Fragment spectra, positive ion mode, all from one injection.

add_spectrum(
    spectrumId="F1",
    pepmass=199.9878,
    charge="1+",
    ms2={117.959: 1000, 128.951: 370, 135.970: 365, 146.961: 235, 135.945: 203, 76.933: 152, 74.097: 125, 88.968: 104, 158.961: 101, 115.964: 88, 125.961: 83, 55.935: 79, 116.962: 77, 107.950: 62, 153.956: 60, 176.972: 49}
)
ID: Reads as inorganic or metal-containing ion. It comes off at 4.9 min.

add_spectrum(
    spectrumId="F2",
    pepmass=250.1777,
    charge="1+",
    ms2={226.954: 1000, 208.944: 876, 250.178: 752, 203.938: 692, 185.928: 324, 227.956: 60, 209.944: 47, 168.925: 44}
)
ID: Reads as inorganic or metal-containing ion. It comes off at 4.7 min.

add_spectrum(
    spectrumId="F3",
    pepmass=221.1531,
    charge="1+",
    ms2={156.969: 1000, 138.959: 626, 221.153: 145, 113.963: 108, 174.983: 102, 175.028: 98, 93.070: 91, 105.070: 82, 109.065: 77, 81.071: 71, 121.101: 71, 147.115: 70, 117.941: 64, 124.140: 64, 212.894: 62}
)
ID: Reads as inorganic or metal-containing ion. It comes off at 4.8 min.

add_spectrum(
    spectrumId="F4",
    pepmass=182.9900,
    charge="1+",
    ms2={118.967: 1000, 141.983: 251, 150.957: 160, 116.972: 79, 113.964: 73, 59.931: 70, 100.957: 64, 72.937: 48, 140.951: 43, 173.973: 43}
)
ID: Reads as inorganic or metal-containing ion. It comes off at 4.4 min.

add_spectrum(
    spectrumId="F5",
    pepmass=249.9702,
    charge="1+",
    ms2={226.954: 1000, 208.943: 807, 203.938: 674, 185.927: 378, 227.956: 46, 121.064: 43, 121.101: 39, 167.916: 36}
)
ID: Reads as inorganic or metal-containing ion. It comes off at 4.8 min.

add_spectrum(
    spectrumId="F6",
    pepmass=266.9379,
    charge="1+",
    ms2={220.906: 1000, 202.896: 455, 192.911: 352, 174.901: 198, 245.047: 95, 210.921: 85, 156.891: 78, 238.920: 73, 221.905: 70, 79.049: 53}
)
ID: Reads as inorganic or metal-containing ion. It comes off at 4.6 min.

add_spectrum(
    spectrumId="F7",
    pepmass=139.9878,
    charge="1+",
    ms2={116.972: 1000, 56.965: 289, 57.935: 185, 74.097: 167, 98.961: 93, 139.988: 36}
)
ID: Reads as inorganic or metal-containing ion. It comes off at 4.9 min.

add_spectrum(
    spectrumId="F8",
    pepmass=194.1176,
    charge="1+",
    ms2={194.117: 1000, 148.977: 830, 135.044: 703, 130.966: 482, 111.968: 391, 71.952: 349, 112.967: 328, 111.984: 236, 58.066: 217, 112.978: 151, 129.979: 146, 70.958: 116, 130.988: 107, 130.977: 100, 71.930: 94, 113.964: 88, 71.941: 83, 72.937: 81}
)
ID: Ion formula C11H16NO2+; adduct and structure open. Much of the strong signal is not assigned to this ion. It comes off at 4.4 min.

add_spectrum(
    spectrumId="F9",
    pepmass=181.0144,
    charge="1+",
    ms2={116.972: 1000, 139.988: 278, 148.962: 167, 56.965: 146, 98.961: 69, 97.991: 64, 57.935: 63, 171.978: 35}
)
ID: Reads as inorganic or metal-containing ion. It comes off at 4.5 min.

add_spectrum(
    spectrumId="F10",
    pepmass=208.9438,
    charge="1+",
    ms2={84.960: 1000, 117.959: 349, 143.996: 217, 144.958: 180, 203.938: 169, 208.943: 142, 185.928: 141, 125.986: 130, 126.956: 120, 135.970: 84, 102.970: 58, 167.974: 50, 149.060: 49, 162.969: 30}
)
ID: Reads as inorganic or metal-containing ion. It comes off at 4.5 min.

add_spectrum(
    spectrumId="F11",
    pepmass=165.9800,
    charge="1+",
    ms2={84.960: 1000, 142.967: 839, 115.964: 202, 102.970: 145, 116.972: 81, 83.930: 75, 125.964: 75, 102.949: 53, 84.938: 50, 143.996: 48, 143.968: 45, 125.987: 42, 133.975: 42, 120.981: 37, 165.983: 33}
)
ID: Reads as inorganic or metal-containing ion. It comes off at 4.6 min.

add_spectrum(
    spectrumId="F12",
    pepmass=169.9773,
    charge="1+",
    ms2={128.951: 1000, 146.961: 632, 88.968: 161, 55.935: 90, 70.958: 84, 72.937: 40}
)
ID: Reads as inorganic or metal-containing ion. It comes off at 4.5 min.

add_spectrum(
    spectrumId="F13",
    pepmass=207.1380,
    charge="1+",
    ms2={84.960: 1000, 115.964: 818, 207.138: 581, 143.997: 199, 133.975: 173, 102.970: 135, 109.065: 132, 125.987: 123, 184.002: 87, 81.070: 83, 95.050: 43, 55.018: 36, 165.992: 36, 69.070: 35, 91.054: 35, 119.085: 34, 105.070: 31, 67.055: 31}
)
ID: Ion formula probably C13H19O2+. This scan alone may not settle the call. Much of the strong signal is not assigned to this ion. It comes off at 4.7 min.

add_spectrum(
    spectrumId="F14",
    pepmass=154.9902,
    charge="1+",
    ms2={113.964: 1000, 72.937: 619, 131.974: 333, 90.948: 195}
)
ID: Reads as inorganic or metal-containing ion. It comes off at 4.9 min.

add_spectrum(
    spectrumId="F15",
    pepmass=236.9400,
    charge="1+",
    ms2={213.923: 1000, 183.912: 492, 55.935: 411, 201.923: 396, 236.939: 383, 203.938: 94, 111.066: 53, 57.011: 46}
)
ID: Reads as inorganic or metal-containing ion. It comes off at 4.5 min.

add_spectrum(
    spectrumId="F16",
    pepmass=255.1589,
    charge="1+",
    ms2={195.138: (1000, "C12H19O2+"), 109.101: (232, "C8H13+"), 139.075: (174, "C8H11O2+"), 149.133: (139, "C11H17+"), 57.070: (133, "C4H9+"), 151.148: (63, "C11H19+"), 135.117: (53, "C10H15+"), 255.158: (51, "C14H23O4+ precursor"), 231.898: 51, 167.143: (49, "C11H19O+"), 95.085: (46, "C7H11+"), 191.143: (46, "C13H19O+"), 196.142: 44, 125.096: (42, "C8H13O+"), 123.081: 39, 193.160: 37, 137.095: 34}
)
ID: Ion C14H23O4+, likely [M+H]+ of C14H22O4; structure open. It comes off at 4.8 min.

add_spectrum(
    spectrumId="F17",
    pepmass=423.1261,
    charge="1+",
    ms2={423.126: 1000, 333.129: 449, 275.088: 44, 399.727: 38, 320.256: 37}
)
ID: Ion formula C18H24NaO10+; adduct and structure open. This scan alone may not settle the call. It comes off at 4.7 min.

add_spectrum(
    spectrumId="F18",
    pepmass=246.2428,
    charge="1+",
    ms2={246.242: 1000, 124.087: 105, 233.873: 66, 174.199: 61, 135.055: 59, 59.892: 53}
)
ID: Ion formula probably C14H32NO2+. It comes off at 4.7 min.

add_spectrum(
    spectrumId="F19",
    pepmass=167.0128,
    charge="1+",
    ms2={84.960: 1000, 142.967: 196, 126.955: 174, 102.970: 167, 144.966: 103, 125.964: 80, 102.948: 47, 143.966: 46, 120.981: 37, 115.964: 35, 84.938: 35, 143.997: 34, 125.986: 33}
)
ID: Reads as inorganic or metal-containing ion. It comes off at 4.8 min.

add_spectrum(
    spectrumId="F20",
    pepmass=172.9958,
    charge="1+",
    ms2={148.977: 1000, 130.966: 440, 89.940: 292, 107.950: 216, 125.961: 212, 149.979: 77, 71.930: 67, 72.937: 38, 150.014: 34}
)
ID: Reads as inorganic or metal-containing ion. It comes off at 4.9 min.

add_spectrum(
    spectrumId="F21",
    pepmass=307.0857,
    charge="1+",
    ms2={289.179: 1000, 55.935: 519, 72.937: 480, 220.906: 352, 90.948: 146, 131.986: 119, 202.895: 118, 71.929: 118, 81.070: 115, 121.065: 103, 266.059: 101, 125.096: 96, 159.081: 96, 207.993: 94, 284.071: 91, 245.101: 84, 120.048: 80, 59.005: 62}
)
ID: Low-mass fragments fit 121.065 C8H9O+, 81.070 C6H9+. No confident formula. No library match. It comes off at 4.4 min.

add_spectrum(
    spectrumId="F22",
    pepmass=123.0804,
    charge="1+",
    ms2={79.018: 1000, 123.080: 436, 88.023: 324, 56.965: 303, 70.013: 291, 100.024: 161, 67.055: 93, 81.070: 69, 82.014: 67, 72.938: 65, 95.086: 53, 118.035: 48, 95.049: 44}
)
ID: Ion C8H11O+, likely [M+H]+ of C8H10O; structure open. It comes off at 4.8 min.

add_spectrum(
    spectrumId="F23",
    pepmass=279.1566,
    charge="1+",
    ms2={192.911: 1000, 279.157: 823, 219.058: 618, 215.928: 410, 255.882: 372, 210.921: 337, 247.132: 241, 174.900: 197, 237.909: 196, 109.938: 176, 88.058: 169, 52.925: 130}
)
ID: Ion formula probably C14H24NaO4+. This scan alone may not settle the call. It comes off at 4.8 min.

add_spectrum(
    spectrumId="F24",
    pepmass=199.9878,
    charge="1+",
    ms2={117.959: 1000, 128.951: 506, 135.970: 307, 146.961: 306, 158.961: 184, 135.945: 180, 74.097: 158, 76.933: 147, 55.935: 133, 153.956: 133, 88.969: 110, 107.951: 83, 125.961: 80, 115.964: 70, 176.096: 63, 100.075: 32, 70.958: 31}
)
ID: Reads as inorganic or metal-containing ion. It comes off at 4.4 min.

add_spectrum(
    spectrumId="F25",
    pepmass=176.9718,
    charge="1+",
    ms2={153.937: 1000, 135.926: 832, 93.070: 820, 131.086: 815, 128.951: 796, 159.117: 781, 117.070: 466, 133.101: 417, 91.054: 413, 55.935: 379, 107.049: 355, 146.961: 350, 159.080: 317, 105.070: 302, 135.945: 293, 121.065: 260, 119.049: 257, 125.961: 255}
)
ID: Mass differences fit CH2O to 146.961. No confident formula. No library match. It comes off at 4.4 min.

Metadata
Organism or sample type: Mus musculus
Mass spectrometer: Q Exactive
Method: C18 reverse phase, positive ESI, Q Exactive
Sex: female
Extract: methanol-water (1:1)
Dataset: ABX 3D Mouse Plates 17-21
MassIVE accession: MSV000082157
